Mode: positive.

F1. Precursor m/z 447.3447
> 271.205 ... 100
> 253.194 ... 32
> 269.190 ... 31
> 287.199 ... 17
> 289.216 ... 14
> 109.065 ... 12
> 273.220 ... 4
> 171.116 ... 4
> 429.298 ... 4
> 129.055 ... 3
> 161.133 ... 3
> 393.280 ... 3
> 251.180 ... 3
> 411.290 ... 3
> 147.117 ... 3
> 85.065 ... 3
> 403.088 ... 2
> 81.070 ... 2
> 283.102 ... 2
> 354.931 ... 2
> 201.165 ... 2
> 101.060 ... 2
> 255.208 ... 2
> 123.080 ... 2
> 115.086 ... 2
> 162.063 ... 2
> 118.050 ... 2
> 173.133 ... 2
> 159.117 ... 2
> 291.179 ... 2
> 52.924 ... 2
Best ion formula, uncertain: C28H47O4+. (p = 0.58). Retention 6.4 min.
Peak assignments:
  m/z 289.216 C19H29O2+ (C9H18O2 lost)
  m/z 271.205 C19H27O+ (C9H20O3 lost)
  m/z 109.065 C7H9O+

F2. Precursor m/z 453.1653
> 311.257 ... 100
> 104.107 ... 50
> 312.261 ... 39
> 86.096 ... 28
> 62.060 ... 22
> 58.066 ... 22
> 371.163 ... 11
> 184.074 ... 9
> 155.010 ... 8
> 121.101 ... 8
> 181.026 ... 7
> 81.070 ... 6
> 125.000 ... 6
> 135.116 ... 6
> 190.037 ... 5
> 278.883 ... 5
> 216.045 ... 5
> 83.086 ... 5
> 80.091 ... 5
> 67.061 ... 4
By mass alone: 121.101 C9H13+, 104.107 C5H14NO+, 86.096 C5H12N+, 81.070 C6H9+, 62.060 C2H8NO+, 58.066 C3H8N+. Possible markers: 104.107 (choline). Retention 6.4 min.

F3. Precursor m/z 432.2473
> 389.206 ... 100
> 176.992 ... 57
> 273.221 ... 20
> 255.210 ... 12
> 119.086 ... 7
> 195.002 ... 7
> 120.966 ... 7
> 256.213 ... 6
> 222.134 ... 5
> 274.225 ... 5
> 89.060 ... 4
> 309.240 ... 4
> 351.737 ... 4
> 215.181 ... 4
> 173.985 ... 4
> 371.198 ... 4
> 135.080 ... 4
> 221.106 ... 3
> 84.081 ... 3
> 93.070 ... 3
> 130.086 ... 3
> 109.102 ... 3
Likely the lipid LPE O-14:1 (C19H40NO6P, [M+Na]+). (p = 0.83). Retention 6.4 min.
Peak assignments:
  m/z 389.206 C17H35NaO6P+ (C2H5N lost)
  m/z 309.240 C17H34NaO3+ (C2H6NO3P lost)
  m/z 195.002 C3H9NaO6P+
  m/z 176.992 C3H7NaO5P+
  m/z 119.086 C9H11+
  m/z 89.060 C4H9O2+

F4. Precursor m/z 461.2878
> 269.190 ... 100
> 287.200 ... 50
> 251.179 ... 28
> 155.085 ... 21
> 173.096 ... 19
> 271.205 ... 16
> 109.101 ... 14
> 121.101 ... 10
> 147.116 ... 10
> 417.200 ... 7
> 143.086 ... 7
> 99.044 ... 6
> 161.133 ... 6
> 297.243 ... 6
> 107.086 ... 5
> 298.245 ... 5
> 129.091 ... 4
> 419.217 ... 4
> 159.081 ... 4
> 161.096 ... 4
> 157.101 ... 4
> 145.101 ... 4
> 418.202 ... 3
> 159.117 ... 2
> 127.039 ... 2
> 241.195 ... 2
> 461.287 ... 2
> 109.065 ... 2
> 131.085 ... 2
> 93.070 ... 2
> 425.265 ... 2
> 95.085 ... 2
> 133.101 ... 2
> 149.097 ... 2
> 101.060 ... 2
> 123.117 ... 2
C27H41O6+; most likely C27H40O6 as [M+H]+. No structure assigned. Likely class: Steroids and steroid derivatives. (p = 0.85). Retention 6.4 min.
Peak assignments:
  m/z 461.287 precursor
  m/z 297.243 C18H33O3+ (C9H8O3 lost)
  m/z 287.200 C19H27O2+ (C8H14O4 lost)
  m/z 271.205 C19H27O+ (C8H14O5 lost)
  m/z 269.190 C19H25O+ (C8H16O5 lost)
  m/z 251.179 C19H23+
  m/z 173.096 C12H13O+
  m/z 161.133 C12H17+
  m/z 161.096 C11H13O+
  m/z 159.081 C11H11O+
  m/z 157.101 C12H13+
  m/z 155.085 C12H11+
  m/z 147.116 C11H15+
  m/z 145.101 C11H13+
  m/z 143.086 C11H11+
  m/z 129.091 C7H13O2+
  m/z 121.101 C9H13+
  m/z 109.101 C8H13+
  m/z 107.086 C8H11+
  m/z 99.044 C5H7O2+

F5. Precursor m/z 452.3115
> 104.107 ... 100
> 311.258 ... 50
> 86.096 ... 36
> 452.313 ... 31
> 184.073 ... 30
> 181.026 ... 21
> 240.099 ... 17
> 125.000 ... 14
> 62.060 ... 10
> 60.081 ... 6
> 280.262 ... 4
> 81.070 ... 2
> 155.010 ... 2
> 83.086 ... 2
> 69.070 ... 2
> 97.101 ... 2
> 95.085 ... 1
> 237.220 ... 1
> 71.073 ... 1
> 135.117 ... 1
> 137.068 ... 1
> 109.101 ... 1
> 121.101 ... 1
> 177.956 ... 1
C22H47NO6P+; most likely C22H46NO6P as [M+H]+. No structure assigned. Likely class: Glycerophospholipids. (p = 0.97). Retention 6.4 min.
Peak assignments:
  m/z 452.313 precursor
  m/z 311.258 C19H35O3+ (C3H12NO3P lost)
  m/z 240.099 C8H19NO5P+
  m/z 184.073 C5H15NO4P+
  m/z 181.026 C5H10O5P+
  m/z 125.000 C2H6O4P+
  m/z 104.107 C5H14NO+
  m/z 86.096 C5H12N+
  m/z 62.060 C2H8NO+
  m/z 60.081 C3H10N+

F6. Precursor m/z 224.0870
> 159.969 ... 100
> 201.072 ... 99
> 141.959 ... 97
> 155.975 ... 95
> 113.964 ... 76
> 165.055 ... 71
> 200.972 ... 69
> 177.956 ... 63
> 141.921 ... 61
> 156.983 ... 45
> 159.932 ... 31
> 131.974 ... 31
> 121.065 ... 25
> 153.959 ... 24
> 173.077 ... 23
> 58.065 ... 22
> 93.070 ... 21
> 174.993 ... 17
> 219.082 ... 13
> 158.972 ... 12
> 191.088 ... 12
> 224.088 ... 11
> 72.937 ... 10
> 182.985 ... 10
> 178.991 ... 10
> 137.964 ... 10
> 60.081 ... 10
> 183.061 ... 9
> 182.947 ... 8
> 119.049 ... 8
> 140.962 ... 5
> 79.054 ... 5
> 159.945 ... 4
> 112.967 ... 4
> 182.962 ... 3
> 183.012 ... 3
By mass alone: 121.065 C8H9O+, 93.070 C7H9+, 58.065 C3H8N+. Retention 6.5 min.

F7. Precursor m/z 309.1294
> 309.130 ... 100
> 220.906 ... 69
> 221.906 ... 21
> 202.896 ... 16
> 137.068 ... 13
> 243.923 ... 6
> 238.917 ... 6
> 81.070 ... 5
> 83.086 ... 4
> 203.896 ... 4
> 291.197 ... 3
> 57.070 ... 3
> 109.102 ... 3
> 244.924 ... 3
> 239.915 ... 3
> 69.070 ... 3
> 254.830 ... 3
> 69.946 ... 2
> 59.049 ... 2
Best ion formula, uncertain: C12H17N6O4+. The call may need more than this one scan. Retention 6.5 min.

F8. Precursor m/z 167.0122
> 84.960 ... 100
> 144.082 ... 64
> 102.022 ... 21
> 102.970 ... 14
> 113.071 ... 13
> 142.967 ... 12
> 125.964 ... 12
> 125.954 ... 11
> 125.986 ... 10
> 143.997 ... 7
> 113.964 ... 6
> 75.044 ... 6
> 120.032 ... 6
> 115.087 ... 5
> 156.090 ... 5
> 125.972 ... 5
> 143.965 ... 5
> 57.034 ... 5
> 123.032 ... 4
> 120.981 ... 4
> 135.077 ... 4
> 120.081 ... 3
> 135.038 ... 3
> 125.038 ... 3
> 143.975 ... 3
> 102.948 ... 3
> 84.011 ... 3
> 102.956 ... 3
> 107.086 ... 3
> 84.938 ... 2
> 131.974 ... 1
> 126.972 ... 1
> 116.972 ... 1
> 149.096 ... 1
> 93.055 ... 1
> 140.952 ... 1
Likely calcium adduct ion: CaC5H7N2O2+. (p = 0.60). Retention 6.5 min.

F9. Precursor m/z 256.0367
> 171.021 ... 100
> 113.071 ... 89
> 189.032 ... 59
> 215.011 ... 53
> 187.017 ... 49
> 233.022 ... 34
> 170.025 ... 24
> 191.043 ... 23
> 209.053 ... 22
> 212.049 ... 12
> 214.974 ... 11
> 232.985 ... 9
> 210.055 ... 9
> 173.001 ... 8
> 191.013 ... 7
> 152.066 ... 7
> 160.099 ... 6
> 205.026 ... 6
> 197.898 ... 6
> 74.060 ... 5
By mass alone: 74.060 C3H8NO+. Retention 6.5 min.

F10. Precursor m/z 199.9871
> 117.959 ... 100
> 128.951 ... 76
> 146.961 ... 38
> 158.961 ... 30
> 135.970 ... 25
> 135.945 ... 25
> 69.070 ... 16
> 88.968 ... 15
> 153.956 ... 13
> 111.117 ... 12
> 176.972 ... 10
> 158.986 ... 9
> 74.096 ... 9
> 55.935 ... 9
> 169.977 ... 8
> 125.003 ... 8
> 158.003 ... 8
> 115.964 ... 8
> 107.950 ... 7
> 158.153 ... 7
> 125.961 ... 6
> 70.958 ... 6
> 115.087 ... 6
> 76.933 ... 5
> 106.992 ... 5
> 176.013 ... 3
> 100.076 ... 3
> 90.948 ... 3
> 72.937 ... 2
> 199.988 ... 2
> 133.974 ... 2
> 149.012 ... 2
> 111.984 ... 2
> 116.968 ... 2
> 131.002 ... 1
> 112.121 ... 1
Likely inorganic or metal-containing ion. (p = 0.80). Retention 6.5 min.

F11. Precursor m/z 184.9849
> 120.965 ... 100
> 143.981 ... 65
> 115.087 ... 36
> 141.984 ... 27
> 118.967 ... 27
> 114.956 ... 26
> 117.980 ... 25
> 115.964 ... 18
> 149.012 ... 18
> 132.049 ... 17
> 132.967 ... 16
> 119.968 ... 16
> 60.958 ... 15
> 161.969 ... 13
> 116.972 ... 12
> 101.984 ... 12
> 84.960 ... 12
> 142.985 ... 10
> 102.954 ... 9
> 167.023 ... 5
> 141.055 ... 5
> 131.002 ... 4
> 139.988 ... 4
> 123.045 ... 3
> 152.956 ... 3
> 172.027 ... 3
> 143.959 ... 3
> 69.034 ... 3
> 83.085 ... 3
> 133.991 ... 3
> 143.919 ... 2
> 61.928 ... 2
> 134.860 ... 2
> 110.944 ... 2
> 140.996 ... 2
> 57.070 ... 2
Likely inorganic or metal-containing ion. (p = 0.80). Retention 6.5 min.

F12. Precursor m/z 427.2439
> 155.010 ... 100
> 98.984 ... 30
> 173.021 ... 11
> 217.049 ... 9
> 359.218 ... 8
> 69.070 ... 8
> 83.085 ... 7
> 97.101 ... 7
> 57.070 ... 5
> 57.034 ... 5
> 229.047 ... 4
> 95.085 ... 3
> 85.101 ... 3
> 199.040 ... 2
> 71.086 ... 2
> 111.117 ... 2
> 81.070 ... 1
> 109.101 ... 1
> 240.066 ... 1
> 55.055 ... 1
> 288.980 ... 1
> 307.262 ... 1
Best ion formula, uncertain: C24H36NaO5+. Another ion of the same compound would help confirm this. (p = 0.58). Retention 6.6 min.
Peak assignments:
  m/z 359.218 C20H32NaO4+ (C4H4O lost)
  m/z 229.047 C11H10NaO4+ (C13H26O lost)
  m/z 217.049 C12H9O4+
  m/z 173.021 C8H6NaO3+
  m/z 97.101 C7H13+
  m/z 83.085 C6H11+
  m/z 69.070 C5H9+
  m/z 57.070 C4H9+
  m/z 57.034 C3H5O+

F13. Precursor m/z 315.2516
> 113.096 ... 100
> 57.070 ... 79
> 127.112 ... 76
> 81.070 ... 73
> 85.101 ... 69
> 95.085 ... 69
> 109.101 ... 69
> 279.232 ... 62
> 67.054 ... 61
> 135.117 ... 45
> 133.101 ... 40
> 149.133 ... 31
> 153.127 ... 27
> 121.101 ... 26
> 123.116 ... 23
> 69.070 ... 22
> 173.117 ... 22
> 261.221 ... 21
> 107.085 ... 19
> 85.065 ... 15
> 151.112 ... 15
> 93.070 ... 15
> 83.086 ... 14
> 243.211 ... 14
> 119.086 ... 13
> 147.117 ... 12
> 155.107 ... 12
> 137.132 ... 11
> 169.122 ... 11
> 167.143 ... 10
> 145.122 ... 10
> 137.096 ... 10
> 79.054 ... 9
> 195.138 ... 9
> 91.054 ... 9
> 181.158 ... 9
Tentatively the lipid FA 18:1;O2 (C18H34O4, [M+H]+). (p = 0.67). Retention 6.6 min.
Peak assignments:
  m/z 279.232 C18H31O2+ (2 H2O lost)
  m/z 261.221 C18H29O+ (3 H2O lost)
  m/z 243.211 C18H27+ (H8O4 lost)
  m/z 181.158 C12H21O+ (C6H14O3 lost)
  m/z 173.117 C9H17O3+ (C9H18O lost)
  m/z 169.122 C10H17O2+ (C8H18O2 lost)
  m/z 167.143 C11H19O+ (C7H16O3 lost)
  m/z 155.107 C9H15O2+ (C9H20O2 lost)
  m/z 153.127 C10H17O+ (C8H18O3 lost)
  m/z 151.112 C10H15O+ (C8H20O3 lost)
  m/z 149.133 C11H17+ (C7H18O4 lost)
  m/z 147.117 C11H15+ (C7H20O4 lost)
  m/z 145.122 C8H17O2+ (C10H18O2 lost)
  m/z 137.132 C10H17+ (C8H18O4 lost)
  m/z 137.096 C9H13O+ (C9H22O3 lost)
  m/z 135.117 C10H15+ (C8H20O4 lost)
  m/z 133.101 C10H13+ (C8H22O4 lost)
  m/z 127.112 C8H15O+ (C10H20O3 lost)
  m/z 123.116 C9H15+ (C9H20O4 lost)
  m/z 121.101 C9H13+ (C9H22O4 lost)
  m/z 119.086 C9H11+ (C9H24O4 lost)
  m/z 113.096 C7H13O+
  m/z 109.101 C8H13+
  m/z 107.085 C8H11+
  m/z 95.085 C7H11+
  m/z 93.070 C7H9+
  m/z 91.054 C7H7+
  m/z 85.101 C6H13+
  m/z 85.065 C5H9O+
  m/z 83.086 C6H11+
  m/z 81.070 C6H9+
  m/z 79.054 C6H7+
  m/z 69.070 C5H9+
  m/z 67.054 C5H7+
  m/z 57.070 C4H9+

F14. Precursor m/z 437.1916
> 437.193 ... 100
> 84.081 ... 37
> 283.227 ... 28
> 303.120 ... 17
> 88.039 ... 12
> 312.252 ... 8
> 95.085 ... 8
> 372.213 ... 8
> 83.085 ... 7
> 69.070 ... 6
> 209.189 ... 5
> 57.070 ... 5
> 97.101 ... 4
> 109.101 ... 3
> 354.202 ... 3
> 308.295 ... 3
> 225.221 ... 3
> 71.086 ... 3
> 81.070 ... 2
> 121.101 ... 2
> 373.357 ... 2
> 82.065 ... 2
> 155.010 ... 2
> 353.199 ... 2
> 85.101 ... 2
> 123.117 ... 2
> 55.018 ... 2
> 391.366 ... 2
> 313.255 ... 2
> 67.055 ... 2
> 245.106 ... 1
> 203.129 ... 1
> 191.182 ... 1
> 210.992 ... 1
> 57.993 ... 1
By mass alone: 121.101 C9H13+, 109.101 C8H13+, 97.101 C7H13+, 95.085 C7H11+, 88.039 C3H6NO2+, 85.101 C6H13+, 84.081 C5H10N+, 83.085 C6H11+, 82.065 C5H8N+, 81.070 C6H9+, 71.086 C5H11+, 69.070 C5H9+, 57.070 C4H9+. Possible markers: 84.081 (lysine or pipecolate immonium). Retention 6.6 min.

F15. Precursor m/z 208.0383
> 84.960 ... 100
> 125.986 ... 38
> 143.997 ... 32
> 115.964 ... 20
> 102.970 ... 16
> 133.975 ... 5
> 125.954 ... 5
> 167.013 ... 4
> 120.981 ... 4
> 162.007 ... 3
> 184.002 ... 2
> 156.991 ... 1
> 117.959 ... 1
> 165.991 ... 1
Likely calcium adduct ion: CaC7H10N3O2+. (p = 0.80). Retention 6.6 min.

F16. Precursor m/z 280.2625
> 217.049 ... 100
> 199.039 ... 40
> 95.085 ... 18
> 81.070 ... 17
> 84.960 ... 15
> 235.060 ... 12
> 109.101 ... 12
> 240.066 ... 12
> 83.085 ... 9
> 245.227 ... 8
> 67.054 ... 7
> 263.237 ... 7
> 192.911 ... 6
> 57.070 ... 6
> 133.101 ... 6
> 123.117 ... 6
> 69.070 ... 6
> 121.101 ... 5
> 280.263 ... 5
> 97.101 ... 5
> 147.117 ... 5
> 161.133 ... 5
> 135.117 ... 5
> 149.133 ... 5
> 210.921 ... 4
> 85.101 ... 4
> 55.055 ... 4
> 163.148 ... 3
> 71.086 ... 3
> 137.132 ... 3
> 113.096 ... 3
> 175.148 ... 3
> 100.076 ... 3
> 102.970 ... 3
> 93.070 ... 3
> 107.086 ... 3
The ion is C18H34NO+. Another ion of the same compound would help confirm this. Some main peaks are unassigned, so the spectrum may be mixed. Retention 6.6 min.

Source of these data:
Organism: Equus quagga boehmi
Instrument: Q Exactive
Extract: 50% methanol
Method: LC-MS/MS, Q Exactive, DDA
Material: feces
Dataset: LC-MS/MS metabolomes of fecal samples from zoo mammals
